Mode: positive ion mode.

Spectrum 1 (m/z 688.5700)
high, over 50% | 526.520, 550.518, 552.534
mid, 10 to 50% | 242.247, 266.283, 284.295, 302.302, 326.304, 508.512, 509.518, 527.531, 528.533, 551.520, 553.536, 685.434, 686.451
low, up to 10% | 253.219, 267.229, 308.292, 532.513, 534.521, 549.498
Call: Likely the lipid HexCer 33:0;O2 (C39H77NO8, [M+H]+). (p = 0.75). RT 700 s.
Peaks:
- 552.534 C35H70NO3+ (C4H8O5 lost)
- 550.518 C35H68NO3+ (C4H10O5 lost)
- 534.521 C35H68NO2+ (C4H10O6 lost)
- 526.520 C33H68NO3+ (C6H10O5 lost)
- 508.512 C33H66NO2+ (C6H12O6 lost)
- 326.304 C20H40NO2+
- 308.292 C20H38NO+
- 284.295 C18H38NO+
- 266.283 C18H36N+
- 253.219 C16H29O2+
- 242.247 C15H32NO+

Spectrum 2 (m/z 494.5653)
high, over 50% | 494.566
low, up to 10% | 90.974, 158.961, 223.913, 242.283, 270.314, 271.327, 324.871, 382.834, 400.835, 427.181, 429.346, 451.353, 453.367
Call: Best ion formula, uncertain: C34H72N+. RT 736 s.

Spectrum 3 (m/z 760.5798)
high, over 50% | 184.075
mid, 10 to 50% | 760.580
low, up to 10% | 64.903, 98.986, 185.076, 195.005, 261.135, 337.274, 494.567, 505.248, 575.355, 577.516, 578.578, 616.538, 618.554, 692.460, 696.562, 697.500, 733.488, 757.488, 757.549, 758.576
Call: C42H83NO8P+; most likely C42H82NO8P as [M+H]+. No structure assigned. Class: Glycerophospholipids. (p = 0.82). RT 682 s.
Peaks:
- 760.580 C42H83NO8P+ precursor
- 696.562 C37H79NO8P+ (C5H4 lost)

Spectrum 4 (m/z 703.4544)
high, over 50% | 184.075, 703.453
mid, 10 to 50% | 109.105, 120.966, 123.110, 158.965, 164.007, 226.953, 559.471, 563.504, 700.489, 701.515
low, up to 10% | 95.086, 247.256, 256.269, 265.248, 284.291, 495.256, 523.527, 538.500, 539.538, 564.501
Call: No formula scored well. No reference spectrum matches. RT 749 s.

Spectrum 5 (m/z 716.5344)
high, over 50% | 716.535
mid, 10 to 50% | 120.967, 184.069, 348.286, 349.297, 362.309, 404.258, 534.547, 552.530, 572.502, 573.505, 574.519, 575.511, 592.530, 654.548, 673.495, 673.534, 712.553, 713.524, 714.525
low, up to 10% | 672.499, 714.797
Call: Mass differences fit HNCO to 673.534, C2H8NO4P to 575.511. No formula scored well. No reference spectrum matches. RT 710 s.

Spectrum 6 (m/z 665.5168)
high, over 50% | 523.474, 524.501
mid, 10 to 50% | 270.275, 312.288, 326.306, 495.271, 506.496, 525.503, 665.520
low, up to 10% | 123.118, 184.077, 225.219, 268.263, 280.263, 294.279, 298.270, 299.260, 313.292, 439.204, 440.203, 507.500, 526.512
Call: Mass differences fit C2H8NO4P to 524.501. No formula scored well. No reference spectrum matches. RT 616 s.

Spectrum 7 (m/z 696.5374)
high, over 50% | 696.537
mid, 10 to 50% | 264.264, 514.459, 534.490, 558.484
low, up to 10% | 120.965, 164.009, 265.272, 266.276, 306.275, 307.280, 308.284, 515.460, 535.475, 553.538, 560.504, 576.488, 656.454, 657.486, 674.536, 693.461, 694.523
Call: Tentatively the lipid HexCer 32:0;O2 (C38H75NO8, [M+Na]+). This ion alone may not settle the call. (p = 0.69). RT 673 s.
Peaks:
- 696.537 C38H75NNaO8+ precursor
- 576.488 C32H66NO7+ (C6H9NaO lost)
- 553.538 C37H70NaO+ (CH5NO7 lost)
- 514.459 C32H61NNaO2+ (C6H14O6 lost)
- 306.275 C18H37NNaO+
- 264.264 C16H35NNa+

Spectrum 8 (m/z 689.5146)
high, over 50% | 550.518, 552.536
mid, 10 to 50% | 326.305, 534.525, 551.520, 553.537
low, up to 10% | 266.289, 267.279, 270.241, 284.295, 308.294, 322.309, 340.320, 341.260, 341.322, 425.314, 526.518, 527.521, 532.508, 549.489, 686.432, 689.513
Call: Likely inorganic or metal-containing ion. (p = 0.80). RT 697 s.

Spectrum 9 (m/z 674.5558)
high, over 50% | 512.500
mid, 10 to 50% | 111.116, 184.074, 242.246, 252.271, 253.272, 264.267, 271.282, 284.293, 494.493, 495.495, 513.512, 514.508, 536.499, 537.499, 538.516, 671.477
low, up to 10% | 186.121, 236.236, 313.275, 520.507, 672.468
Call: Mass differences fit C6H10O5 to 512.500, C6H12O6 to 494.493. No formula scored well. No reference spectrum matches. RT 673 s.

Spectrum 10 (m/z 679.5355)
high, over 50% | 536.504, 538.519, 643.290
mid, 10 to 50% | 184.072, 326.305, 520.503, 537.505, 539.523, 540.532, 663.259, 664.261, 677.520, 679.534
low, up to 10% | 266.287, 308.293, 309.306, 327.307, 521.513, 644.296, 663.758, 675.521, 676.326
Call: Best ion formula, uncertain: C36H76N2O7P+. Class: Organic phosphoric acids and derivatives. A better scan would help confirm this. (p = 0.89). RT 659 s.
Peaks:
- 679.534 C36H76N2O7P+ precursor
- 538.519 C34H68NO3+ (C2H8NO4P lost)
- 536.504 C34H66NO3+ (C2H10NO4P lost)
- 326.305 C20H40NO2+
- 308.293 C20H38NO+
- 266.287 C18H36N+
- 184.072 C5H15NO4P+

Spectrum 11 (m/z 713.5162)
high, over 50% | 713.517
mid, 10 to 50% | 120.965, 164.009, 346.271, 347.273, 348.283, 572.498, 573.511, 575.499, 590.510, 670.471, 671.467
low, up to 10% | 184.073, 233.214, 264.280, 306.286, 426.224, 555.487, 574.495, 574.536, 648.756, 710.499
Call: Best ion formula, uncertain: C37H75N2NaO7P+. This ion alone may not settle the call. (p = 0.83). RT 669 s.
Peaks:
- 713.517 C37H75N2NaO7P+ precursor
- 671.467 C34H69N2NaO7P+ (C3H6 lost)
- 574.495 C33H69NO4P+ (C4H6NNaO3 lost)
- 572.498 C35H67NNaO3+ (C2H8NO4P lost)
- 346.271 C20H37NNaO2+
- 164.009 C2H8NNaO4P+

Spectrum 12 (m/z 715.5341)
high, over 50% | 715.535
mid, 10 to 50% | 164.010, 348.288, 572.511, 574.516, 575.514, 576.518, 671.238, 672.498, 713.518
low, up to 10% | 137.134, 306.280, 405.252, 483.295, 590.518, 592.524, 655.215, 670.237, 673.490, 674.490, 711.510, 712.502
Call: Ion formula C37H77N2NaO7P+; adduct and structure open. A better scan would help confirm this. RT 753 s.

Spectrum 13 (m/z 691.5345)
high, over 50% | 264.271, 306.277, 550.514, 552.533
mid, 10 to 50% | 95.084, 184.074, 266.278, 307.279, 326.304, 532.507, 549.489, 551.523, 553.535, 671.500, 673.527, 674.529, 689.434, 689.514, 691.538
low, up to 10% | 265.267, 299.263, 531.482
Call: Best ion formula, uncertain: C37H76N2O7P+. A better scan would help confirm this. (p = 0.82). RT 676 s.
Peaks:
- 691.538 C37H76N2O7P+ precursor
- 673.527 C37H74N2O6P+ (H2O lost)
- 326.304 C20H40NO2+
- 306.277 C20H36NO+
- 265.267 C17H33N2+
- 264.271 C18H34N+
- 95.084 C7H11+

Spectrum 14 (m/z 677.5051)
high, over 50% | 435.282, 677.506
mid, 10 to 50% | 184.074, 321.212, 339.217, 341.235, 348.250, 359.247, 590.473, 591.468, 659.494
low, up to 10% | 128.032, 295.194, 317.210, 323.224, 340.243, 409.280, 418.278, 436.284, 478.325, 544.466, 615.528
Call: Best ion formula, uncertain: C37H70N2NaO7+. (p = 0.58). RT 604 s.
Candidates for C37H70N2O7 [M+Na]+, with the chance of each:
- CC(C)CCCCCCCCCCCC(=O)OC(CCCCCCCCCCCC(C)C)CC(=O)NCC(=O)NC(CO)C(=O)O 46%
- something else 54%
Peaks:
- 677.506 C37H70N2NaO7+ precursor
- 659.494 C37H68N2NaO6+ (H2O lost)
- 544.466 C33H63NNaO3+ (C4H7NO4 lost)
- 435.282 C22H40N2NaO5+
- 341.235 C19H33O5+
- 340.243 C17H35NNaO4+
- 323.224 C19H31O4+
- 128.032 C3H7NNaO3+

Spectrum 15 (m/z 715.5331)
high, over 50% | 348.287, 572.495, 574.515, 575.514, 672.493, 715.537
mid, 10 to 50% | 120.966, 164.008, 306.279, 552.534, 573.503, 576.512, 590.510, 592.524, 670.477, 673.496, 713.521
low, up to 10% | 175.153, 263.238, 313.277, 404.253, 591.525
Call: Mass differences fit C2H7N to 670.477, C2H8NO4P to 574.515. No formula scored well. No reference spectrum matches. RT 688 s.

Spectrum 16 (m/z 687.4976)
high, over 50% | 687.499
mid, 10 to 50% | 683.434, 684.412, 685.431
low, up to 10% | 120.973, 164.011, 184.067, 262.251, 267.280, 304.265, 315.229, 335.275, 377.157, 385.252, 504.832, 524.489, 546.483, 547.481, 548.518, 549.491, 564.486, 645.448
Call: Mass differences fit C3H6 to 645.448, C2H8NO4P to 546.483. No formula scored well. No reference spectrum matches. RT 618 s.

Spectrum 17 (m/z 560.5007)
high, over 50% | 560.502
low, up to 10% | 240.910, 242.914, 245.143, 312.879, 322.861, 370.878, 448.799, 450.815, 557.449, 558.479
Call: Ion formula C34H67NNaO3+; adduct and structure open. This ion alone may not settle the call. RT 730 s.

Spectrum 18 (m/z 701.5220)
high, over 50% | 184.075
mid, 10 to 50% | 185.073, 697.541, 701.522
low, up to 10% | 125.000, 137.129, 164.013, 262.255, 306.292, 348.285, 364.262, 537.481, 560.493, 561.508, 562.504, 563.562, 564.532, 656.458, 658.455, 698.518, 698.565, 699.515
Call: C38H74N2O7P+; most likely C38H70NO7P as [M+NH4]+. No structure assigned. (p = 0.75). RT 680 s.
Peaks:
- 701.522 C38H74N2O7P+ precursor
- 262.255 C18H32N+

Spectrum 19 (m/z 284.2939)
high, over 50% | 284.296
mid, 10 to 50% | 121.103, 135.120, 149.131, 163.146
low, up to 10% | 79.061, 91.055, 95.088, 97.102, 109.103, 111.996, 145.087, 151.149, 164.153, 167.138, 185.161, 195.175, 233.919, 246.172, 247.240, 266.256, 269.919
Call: Best ion formula, uncertain: C18H38NO+. RT 602 s.

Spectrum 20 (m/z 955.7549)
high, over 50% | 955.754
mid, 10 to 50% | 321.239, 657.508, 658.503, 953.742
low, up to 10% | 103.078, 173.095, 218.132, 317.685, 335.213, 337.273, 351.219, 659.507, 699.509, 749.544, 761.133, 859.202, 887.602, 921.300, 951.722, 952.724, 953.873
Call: Best ion formula, uncertain: C57H104NaO9+. RT 699 s.
Peaks:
- 955.754 C57H104NaO9+ precursor
- 351.219 C20H31O5+
- 321.239 C18H34NaO3+

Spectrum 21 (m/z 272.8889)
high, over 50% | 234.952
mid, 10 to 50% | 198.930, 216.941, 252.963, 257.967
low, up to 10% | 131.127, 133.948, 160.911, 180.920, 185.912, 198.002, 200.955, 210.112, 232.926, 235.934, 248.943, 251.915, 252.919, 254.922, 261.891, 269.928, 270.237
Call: Likely inorganic or metal-containing ion. (p = 0.80). RT 788 s.

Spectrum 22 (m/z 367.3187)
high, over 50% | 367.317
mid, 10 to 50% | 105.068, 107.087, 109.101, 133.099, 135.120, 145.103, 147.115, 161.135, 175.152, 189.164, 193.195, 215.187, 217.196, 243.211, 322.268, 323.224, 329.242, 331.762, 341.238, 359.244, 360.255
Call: No formula scored well. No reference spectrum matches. RT 643 s.

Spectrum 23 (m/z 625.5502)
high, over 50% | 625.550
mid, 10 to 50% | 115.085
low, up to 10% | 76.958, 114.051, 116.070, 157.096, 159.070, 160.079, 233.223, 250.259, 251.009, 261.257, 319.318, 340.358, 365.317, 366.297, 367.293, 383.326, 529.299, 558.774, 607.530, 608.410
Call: Ion formula C37H73N2O5+; adduct and structure open. RT 613 s.

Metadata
Mass spectrometer: maXis
Clinical group: chronic periodontitis
Method: C18 reversed-phase UPLC, maXis Q-TOF, positive ESI
Time: day 14 (visit 2)
Data set: Periodontitis
